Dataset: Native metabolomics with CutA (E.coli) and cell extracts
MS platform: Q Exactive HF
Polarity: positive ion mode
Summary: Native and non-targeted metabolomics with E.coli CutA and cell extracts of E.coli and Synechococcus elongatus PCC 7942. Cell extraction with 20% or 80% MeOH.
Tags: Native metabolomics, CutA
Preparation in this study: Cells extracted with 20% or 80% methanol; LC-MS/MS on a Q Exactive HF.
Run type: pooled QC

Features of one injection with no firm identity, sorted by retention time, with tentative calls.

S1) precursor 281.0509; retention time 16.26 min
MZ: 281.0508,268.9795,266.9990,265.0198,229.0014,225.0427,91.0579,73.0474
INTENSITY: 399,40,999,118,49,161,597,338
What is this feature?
Likely siloxane background ion.

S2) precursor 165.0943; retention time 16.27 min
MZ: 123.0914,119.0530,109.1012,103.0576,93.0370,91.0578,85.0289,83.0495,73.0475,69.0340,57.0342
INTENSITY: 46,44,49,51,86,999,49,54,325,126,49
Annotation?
Formula: undetermined. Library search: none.

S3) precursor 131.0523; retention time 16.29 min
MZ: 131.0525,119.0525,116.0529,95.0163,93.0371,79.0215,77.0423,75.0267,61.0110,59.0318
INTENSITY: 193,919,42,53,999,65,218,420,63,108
ann: precursor,-,-,-,C3H9OS+,C2H7OS+,C3H9S+,C3H7S+,C2H5S+,-
What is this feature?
Best ion formula, uncertain: C6H11OS+.

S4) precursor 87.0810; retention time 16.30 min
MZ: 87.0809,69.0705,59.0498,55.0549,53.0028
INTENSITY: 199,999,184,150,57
ann: precursor,C5H9+,C3H7O+,C4H7+,-
Which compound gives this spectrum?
C5H11O+; most likely C5H10O as [M+H]+. No structure assigned.
Chance of each structure for C5H10O [M+H]+: Pentanal, CCCCC=O (20%); Cyclopentanol, OC1CCCC1 (6%); 1-Penten-3-ol, C=CC(O)CC (5%); Tetrahydropyran, C1CCOCC1 (5%); other (64%)

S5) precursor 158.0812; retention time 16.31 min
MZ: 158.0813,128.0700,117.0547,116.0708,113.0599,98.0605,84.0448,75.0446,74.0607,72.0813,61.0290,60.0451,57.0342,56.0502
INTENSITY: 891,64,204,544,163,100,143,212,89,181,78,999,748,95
ann: precursor,C6H10NO2+,C5H9O3+,C5H10NO2+,C6H9O2+,C5H8NO+,C4H6NO+,C3H7O2+,C3H8NO+,C4H10N+,C2H5O2+,C2H6NO+,C3H5O+,C3H6N+
What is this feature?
C7H12NO3+; most likely C7H11NO3 as [M+H]+. No structure assigned.
Chance of each structure for C7H11NO3 [M+H]+: N,N-diacetylpropanamide, CCC(=O)N(C(C)=O)C(C)=O (49%); other (51%)

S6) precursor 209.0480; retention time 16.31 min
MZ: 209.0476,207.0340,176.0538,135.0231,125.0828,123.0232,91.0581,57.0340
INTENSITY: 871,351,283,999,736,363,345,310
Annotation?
Probably not a sample metabolite as such: calcium adduct ion, CaC9H13O3+.

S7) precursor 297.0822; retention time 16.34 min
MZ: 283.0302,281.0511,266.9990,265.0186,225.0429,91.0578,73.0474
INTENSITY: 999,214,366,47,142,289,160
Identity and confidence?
Probably not a sample metabolite as such: iron adduct ion, FeC10H25O4S+.

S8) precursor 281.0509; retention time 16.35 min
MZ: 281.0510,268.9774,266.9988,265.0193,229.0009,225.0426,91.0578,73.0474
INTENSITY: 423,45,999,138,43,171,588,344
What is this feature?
Likely siloxane background ion.

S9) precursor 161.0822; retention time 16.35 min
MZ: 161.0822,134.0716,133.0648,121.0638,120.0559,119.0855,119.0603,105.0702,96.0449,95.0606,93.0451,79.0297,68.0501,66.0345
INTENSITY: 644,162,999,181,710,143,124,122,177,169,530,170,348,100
ann: precursor,C7H8N3+,-,C6H7N3+•,C6H6N3+,-,C7H7N2+,-,-,C5H7N2+,C5H5N2+,C4H3N2+,C4H6N+,C4H4N+
What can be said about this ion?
Composition C8H9N4+; not identified further.

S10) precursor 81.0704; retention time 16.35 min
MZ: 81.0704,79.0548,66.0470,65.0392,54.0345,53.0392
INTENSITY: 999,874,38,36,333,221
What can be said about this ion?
Neutral losses: C2H4 to 53.0392. Low-mass fragments fit 79.0548 C6H7+. Formula: undetermined. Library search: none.

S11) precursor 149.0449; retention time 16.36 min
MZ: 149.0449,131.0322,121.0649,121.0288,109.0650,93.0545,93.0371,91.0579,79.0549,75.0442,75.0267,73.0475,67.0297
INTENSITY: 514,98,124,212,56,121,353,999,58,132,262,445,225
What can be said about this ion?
Neutral losses: C2H2O3 to 75.0442. Low-mass fragments fit 93.0545 C3H9O3+, 75.0442 C3H7O2+. Formula: undetermined. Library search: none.

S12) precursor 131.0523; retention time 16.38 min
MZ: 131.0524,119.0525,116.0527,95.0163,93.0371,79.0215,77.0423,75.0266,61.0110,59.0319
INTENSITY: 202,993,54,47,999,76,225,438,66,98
ann: precursor,-,-,-,C3H9OS+,C2H7OS+,C3H9S+,C3H7S+,C2H5S+,-
Best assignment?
Best ion formula, uncertain: C6H11OS+.

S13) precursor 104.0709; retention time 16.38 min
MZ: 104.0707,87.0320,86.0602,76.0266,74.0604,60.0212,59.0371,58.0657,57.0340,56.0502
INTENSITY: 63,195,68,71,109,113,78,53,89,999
ann: precursor,-,C4H8NO+,-,C3H8NO+,-,-,C3H8N+,C3H5O+,C3H6N+
Which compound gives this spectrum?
C4H10NO2+; most likely C4H9NO2 as [M+H]+. No structure assigned.

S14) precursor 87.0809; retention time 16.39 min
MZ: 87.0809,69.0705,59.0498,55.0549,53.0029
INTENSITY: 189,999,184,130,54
ann: precursor,C5H9+,C3H7O+,C4H7+,-
Identity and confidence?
C5H11O+; most likely C5H10O as [M+H]+. No structure assigned.
Chance of each structure for C5H10O [M+H]+: Pentanal, CCCCC=O (20%); Cyclopentanol, OC1CCCC1 (6%); 1-Penten-3-ol, C=CC(O)CC (5%); Tetrahydropyran, C1CCOCC1 (5%); other (64%)

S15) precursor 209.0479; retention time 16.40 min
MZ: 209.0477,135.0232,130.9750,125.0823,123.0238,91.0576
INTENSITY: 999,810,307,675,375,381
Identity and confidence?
Likely siloxane background ion. A better scan would help confirm this.
